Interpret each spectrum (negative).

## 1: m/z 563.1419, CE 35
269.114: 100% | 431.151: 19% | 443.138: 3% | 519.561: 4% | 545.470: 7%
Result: Composition C26H27O14-; not identified further. This scan alone may not settle the call. Much of the strong signal is not assigned to this ion. Retention 101.3 min.

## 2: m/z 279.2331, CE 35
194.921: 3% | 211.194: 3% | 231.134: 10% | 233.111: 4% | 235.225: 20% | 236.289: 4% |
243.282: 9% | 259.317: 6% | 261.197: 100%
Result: Tentative composition C18H31O2-. Another ion of the same compound would help confirm this. Much of the strong signal is not assigned to this ion. Retention 101.3 min.

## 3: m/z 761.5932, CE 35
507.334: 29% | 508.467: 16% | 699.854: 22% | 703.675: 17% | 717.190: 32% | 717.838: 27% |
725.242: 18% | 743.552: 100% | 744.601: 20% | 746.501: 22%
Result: Tentative composition C46H81O8-. Much of the strong signal is not assigned to this ion. Retention 101.4 min.

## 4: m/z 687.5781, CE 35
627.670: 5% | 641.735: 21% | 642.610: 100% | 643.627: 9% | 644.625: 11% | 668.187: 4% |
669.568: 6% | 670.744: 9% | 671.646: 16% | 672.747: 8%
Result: Tentative composition C40H79O8-. Much of the strong signal is not assigned to this ion. Retention 101.5 min.

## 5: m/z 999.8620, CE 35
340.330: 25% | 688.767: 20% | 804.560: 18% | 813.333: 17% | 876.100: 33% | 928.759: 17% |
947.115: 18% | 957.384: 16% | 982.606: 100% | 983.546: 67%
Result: Tentative composition C63H115O8-. This scan alone may not settle the call. Much of the strong signal is not assigned to this ion. Retention 101.5 min.

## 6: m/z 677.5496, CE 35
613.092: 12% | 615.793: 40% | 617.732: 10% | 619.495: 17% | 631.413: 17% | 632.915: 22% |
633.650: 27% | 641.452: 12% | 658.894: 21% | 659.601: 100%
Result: Reads as inorganic or metal-containing ion. Retention 101.6 min.

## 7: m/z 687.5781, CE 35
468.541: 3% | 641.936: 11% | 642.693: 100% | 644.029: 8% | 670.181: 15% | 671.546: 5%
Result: Reads as inorganic or metal-containing ion. This scan alone may not settle the call. Retention 101.6 min.

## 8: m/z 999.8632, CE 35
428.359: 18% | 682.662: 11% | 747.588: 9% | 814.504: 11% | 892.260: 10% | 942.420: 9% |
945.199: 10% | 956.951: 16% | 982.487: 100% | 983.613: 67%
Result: Tentative composition C63H115O8-. This scan alone may not settle the call. Much of the strong signal is not assigned to this ion. Retention 101.6 min.

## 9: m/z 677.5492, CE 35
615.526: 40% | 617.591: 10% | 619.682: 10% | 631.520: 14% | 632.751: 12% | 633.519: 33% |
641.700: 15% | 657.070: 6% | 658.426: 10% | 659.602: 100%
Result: Reads as inorganic or metal-containing ion. Retention 101.6 min.

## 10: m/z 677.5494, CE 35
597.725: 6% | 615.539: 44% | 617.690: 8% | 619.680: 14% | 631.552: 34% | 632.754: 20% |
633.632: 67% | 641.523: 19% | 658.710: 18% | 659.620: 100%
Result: Reads as inorganic or metal-containing ion. Retention 101.6 min.

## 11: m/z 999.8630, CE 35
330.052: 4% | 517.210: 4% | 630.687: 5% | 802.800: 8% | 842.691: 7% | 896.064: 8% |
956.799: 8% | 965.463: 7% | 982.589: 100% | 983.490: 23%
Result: Tentative composition C63H115O8-. This scan alone may not settle the call. Much of the strong signal is not assigned to this ion. Retention 101.6 min.

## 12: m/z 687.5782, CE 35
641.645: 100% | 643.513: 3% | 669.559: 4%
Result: Reads as inorganic or metal-containing ion. This scan alone may not settle the call. Retention 101.7 min.

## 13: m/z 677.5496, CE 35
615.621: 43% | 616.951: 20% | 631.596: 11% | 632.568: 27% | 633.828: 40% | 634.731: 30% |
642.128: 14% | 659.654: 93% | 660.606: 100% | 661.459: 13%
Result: Reads as inorganic or metal-containing ion. Retention 101.7 min.

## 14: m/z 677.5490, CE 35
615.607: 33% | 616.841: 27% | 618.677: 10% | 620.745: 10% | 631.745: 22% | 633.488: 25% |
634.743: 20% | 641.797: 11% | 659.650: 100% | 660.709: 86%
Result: Reads as inorganic or metal-containing ion. Retention 101.7 min.

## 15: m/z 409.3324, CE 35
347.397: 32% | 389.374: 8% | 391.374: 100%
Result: Tentative composition C25H45O4-. This scan alone may not settle the call. Much of the strong signal is not assigned to this ion. Retention 101.7 min.

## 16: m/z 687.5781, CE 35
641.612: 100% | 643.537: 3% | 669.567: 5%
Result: Reads as inorganic or metal-containing ion. Retention 101.8 min.

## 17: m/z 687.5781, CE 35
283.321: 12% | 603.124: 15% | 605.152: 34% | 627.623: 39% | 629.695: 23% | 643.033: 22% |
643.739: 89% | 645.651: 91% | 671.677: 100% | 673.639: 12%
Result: Reads as inorganic or metal-containing ion. This scan alone may not settle the call. Retention 101.8 min.

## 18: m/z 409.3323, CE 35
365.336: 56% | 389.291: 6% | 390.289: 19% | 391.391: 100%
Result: Tentative composition C25H45O4-. Much of the strong signal is not assigned to this ion. Retention 101.8 min.

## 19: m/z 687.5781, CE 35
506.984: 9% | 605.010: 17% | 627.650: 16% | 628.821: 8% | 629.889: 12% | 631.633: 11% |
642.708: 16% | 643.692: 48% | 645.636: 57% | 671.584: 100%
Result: Tentative composition C40H79O8-. Much of the strong signal is not assigned to this ion. Retention 101.8 min.

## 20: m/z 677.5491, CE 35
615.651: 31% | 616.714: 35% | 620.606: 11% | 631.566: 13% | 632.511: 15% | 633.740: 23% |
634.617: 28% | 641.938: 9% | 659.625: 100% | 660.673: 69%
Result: Reads as inorganic or metal-containing ion. Retention 101.8 min.

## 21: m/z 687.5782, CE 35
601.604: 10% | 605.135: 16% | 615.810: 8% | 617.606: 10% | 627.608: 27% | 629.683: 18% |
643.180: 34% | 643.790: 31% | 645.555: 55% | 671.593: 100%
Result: Reads as inorganic or metal-containing ion. This scan alone may not settle the call. Retention 101.8 min.

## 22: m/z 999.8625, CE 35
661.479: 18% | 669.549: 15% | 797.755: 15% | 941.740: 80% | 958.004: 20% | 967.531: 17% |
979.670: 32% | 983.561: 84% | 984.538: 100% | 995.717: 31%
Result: Tentative composition C63H115O8-. This scan alone may not settle the call. Much of the strong signal is not assigned to this ion. Retention 101.8 min.

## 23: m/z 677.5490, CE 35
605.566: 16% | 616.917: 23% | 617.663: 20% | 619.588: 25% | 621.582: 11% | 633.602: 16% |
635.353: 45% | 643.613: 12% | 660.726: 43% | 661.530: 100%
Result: Reads as inorganic or metal-containing ion. Retention 101.9 min.

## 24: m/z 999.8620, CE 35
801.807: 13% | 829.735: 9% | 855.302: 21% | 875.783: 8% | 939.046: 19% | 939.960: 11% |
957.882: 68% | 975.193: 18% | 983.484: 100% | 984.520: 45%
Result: Tentative composition C63H115O8-. This scan alone may not settle the call. Much of the strong signal is not assigned to this ion. Retention 101.9 min.

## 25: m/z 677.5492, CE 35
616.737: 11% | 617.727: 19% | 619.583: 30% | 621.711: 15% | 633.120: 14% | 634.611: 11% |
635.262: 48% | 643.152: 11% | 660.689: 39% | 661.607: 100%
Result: Reads as inorganic or metal-containing ion. Retention 101.9 min.

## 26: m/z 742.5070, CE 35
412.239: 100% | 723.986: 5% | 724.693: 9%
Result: Ranked ion formulas (unconfirmed): C47H68NO6- 0.08. Retention 102.1 min.

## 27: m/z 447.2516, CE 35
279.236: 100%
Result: Tentative composition C22H40O7P-. Much of the strong signal is not assigned to this ion. Retention 102.1 min.

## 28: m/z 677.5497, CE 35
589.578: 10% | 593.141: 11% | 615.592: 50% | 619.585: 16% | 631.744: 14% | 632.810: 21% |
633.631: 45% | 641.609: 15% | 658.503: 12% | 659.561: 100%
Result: Reads as inorganic or metal-containing ion. Retention 102.2 min.

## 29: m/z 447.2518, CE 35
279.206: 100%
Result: Tentative composition C22H40O7P-. This scan alone may not settle the call. Much of the strong signal is not assigned to this ion. Retention 102.2 min.

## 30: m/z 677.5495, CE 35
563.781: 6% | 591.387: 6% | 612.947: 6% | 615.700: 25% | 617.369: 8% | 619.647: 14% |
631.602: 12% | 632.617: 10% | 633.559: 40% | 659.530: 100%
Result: Reads as inorganic or metal-containing ion. Retention 102.3 min.

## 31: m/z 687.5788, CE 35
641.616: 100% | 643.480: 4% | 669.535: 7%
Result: Reads as inorganic or metal-containing ion. Retention 102.3 min.

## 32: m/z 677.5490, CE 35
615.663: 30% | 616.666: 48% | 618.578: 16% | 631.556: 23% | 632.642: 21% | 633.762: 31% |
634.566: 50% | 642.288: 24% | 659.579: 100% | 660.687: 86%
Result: Reads as inorganic or metal-containing ion. Retention 102.4 min.

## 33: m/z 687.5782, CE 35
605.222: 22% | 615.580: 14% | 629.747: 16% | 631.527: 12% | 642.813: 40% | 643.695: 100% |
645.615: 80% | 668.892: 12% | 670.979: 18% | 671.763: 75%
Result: Reads as inorganic or metal-containing ion. Retention 102.4 min.

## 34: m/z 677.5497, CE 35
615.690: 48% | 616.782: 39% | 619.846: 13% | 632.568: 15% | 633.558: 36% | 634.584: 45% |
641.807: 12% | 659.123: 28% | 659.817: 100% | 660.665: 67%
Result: Reads as inorganic or metal-containing ion. Retention 102.4 min.

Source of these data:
Listed for the study as a whole: Petroselinum crispum, blank sample
Acquired on: LTQ-FT (Thermo Fisher Scientific)
Run details: treatment: greenhouse grown; cultivar: Paramount; tissue: shoot; organism: Petroselinum crispum
Project: LC-MS analysis of parsley
Accession: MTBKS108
